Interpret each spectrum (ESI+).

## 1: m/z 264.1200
strong (>30%): 264.1228 [C14H18NO4+ (precursor)]
medium (5-30%): 144.0653 [C6H10NO3+] 246.1115 [C14H16NO3+ (loss of H2O)]
weak (<5%): 164.9203 190.0706 218.1169 [C13H16NO2+ (loss of CH2O2)] 220.1317 240.9089 246.0741 246.1486
Likely formula C14H17NO4 ([M+H]+, ion C14H18NO4+). Confidence 0.73. Retention time: 46 s.
Chance of each structure for C14H17NO4 [M+H]+: 0.32 2-morpholin-4-yl-4-oxo-4-phenylbutanoic acid, O=C(CC(C(=O)O)N1CCOCC1)c1ccccc1 | 0.68 something else

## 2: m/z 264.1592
strong (>30%): 264.1588 [C15H22NO3+ (precursor)]
medium (5-30%): 144.0652 [C6H10NO3+] 246.1112
weak (<5%): 164.9203 190.0703 204.1013 [C12H14NO2+ (loss of C3H8O)] 218.1170 [C13H16NO2+ (loss of C2H6O)] 226.9293 240.9106 246.1508
Ion formula probably C15H22NO3+. This scan alone may not settle the call. Confidence 0.89. Retention time: 47 s.

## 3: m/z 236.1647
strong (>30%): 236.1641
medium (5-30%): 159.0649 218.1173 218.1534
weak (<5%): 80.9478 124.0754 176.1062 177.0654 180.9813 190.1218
Ion formula probably C14H22NO2+. This scan alone may not settle the call. Retention time: 42 s.

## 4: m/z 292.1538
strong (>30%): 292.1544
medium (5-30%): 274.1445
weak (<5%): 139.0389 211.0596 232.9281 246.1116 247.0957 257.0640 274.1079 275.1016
Likely formula C16H21NO4 ([M+H]+, ion C16H22NO4+). Retention time: 48 s.

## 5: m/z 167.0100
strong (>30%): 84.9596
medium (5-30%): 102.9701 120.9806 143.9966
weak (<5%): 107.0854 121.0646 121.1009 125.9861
Reads as calcium adduct ion (CaC3H8N2O2Na+). Confidence 0.86. Retention time: 49 s.

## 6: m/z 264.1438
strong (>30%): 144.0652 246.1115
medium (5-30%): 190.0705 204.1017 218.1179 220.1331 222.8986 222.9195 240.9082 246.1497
Reads as inorganic or metal-containing ion. This scan alone may not settle the call. Confidence 0.78. Retention time: 48 s.

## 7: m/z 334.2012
strong (>30%): 334.2007 [C19H28NO4+ (precursor)]
medium (5-30%): 160.0966 [C7H14NO3+]
weak (<5%): 176.1434 [C12H18N+] 191.0698 235.0964 271.1267 299.0751 316.1255 316.1896 [C19H26NO3+ (loss of H2O)] 317.1151
Ion formula probably C19H28NO4+. Confidence 0.85. Retention time: 48 s.

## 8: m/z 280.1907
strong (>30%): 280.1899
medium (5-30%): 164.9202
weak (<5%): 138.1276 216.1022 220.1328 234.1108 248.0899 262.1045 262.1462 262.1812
Ion formula probably C16H26NO3+. The call may need more than this one scan. Retention time: 43 s.

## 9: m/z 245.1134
strong (>30%): 245.1118 [C10H17N2O5+ (precursor)]
medium (5-30%): 185.0996 186.0995 230.0892 [C9H14N2O5+•]
weak (<5%): 80.9479 97.0105 167.0875 203.1023 [C8H15N2O4+ (loss of C2H2O)] 209.0919 [C10H13N2O3+ (loss of 2 H2O)] 226.8904
Likely Palythine, COC1=C(NCC(=O)O)CC(O)(CO)CC1=N (C10H16N2O5, [M+H]+). Class: Carboxylic acids and derivatives. Confidence 0.74. Retention time: 44 s.
Chance of each structure for C10H16N2O5 [M+H]+: 0.74 Palythine, COC1=C(NCC(=O)O)CC(O)(CO)CC1=N | 0.26 something else

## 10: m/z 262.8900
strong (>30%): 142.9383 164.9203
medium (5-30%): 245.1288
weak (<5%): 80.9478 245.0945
Reads as inorganic or metal-containing ion. This scan alone may not settle the call. Confidence 0.78. Retention time: 47 s.

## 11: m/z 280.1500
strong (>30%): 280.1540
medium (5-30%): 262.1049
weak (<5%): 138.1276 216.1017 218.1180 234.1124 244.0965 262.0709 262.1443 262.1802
Small ions: 138.1276 C9H16N+. Retention time: 47 s.

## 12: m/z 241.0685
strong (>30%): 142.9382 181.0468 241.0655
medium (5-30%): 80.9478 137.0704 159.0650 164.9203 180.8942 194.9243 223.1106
Neutral losses: C2H4O2 to 181.0468. Small ions: 159.0650 C7H11O4+, 137.0704 C7H9N2O+. Retention time: 43 s.

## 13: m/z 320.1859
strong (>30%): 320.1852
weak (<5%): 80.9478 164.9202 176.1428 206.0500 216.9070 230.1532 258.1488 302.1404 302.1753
Ion formula probably C18H26NO4+. This scan alone may not settle the call. Retention time: 43 s.

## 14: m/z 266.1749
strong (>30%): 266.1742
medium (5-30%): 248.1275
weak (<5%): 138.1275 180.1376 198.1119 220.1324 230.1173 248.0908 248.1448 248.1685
Composition C15H24NO3+; not identified further. This scan alone may not settle the call. Retention time: 40 s.

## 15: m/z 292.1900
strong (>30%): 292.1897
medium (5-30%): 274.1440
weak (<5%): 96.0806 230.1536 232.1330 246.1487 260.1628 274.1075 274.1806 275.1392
Neutral losses: CH4O to 260.1628, C2H6O to 246.1487. Small ions: 96.0806 C6H10N+. Retention time: 39 s.
